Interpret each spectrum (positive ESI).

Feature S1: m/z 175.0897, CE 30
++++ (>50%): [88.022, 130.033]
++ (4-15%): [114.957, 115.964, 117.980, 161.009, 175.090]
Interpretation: Ion C7H15N2OS+, likely [M+H]+ of C7H14N2OS; structure open. tR 274 s.
Chance of each structure for C7H14N2OS [M+H]+: N,N-dimethylmorpholine-4-carbothioamide, CN(C)C(=S)N1CCOCC1, p=37% | not listed, p=63%
Annotated peaks: 88.022: C3H6NS+ loss of C4H9NO | 130.033: C5H8NOS+ loss of C2H7N | 175.090: C7H15N2OS+ (precursor)

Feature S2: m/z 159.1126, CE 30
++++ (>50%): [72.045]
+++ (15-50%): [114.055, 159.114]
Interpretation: [M+H]+ of C7H14N2O2; a weak lead is N,N-dimethylmorpholine-4-carboxamide, CN(C)C(=O)N1CCOCC1 or something close to it. tR 274 s.
Chance of each structure for C7H14N2O2 [M+H]+: N,N-dimethylmorpholine-4-carboxamide, CN(C)C(=O)N1CCOCC1, p=40% | not listed, p=60%
Annotated peaks: 72.045: C3H6NO+ loss of C4H9NO | 114.055: C5H8NO2+ loss of C2H7N | 159.114: C7H15N2O2+ (precursor)

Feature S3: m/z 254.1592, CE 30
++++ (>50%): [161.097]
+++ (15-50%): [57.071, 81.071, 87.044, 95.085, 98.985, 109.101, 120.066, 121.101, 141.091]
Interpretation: Ion formula probably C10H24NO6+. The call may need more than this one scan. tR 275 s.
Annotated peaks: 57.071: C4H9+ | 81.071: C6H9+ | 87.044: C4H7O2+ | 95.085: C7H11+ | 109.101: C8H13+ | 121.101: C9H13+ | 141.091: C8H13O2+

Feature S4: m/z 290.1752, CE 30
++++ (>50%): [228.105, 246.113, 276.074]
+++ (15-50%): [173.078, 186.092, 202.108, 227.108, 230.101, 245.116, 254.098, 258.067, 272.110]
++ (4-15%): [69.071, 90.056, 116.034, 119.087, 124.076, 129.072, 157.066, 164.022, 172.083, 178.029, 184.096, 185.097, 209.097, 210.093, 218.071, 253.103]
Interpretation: Small ions: 124.076 C7H10NO+, 119.087 C9H11+, 116.034 C4H6NO3+, 90.056 C3H8NO2+. tR 273 s.

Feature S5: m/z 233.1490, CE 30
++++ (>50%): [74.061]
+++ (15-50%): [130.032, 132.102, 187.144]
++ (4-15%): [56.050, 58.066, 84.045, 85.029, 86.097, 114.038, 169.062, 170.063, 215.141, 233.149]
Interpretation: Ion C10H21N2O4+, likely [M+H]+ of C10H20N2O4; structure open. tR 274 s.
Chance of each structure for C10H20N2O4 [M+H]+: Threonylleucine, CC(C)CC(NC(=O)C(N)C(C)O)C(=O)O, p=30% | Thr-Ile, CCC(C)C(NC(=O)C(N)C(C)O)C(=O)O, p=10% | not listed, p=60%
Annotated peaks: 56.050: C3H6N+ | 58.066: C3H8N+ | 74.061: C3H8NO+ | 84.045: C4H6NO+ | 85.029: C4H5O2+ | 86.097: C5H12N+ | 132.102: C6H14NO2+ | 187.144: C9H19N2O2+ loss of CH2O2 | 233.149: C10H21N2O4+ (precursor)

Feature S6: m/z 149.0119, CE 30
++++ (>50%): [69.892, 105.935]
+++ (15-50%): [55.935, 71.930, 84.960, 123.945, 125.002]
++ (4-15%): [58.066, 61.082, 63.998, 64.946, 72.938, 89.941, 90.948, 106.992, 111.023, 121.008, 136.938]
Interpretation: Likely inorganic or metal-containing ion. tR 275 s.

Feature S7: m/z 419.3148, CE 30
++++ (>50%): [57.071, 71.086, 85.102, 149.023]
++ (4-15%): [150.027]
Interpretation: Small ions: 85.102 C6H13+, 71.086 C5H11+. tR 275 s.

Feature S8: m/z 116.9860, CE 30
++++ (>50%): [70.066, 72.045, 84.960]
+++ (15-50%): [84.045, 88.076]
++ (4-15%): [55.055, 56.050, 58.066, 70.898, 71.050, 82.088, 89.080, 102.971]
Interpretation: Losses from the precursor: CH4O to 84.960. tR 274 s.

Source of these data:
Sample origin: Homo sapiens
Acquired on: Agilent 6545 QTOF
Preparation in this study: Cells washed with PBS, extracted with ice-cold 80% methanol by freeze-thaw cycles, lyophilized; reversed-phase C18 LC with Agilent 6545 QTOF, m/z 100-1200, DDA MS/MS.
Sample: strain: MDA-MB-231; genotype: KDM2B knockdown (shKDM2B); extract: 80% methanol; material: breast cancer cells; chromatography: Reversed phase; Agilent InfityLab Poroshell 120 SB-C18 (100 x 2.1mm, 2.7um)
Study: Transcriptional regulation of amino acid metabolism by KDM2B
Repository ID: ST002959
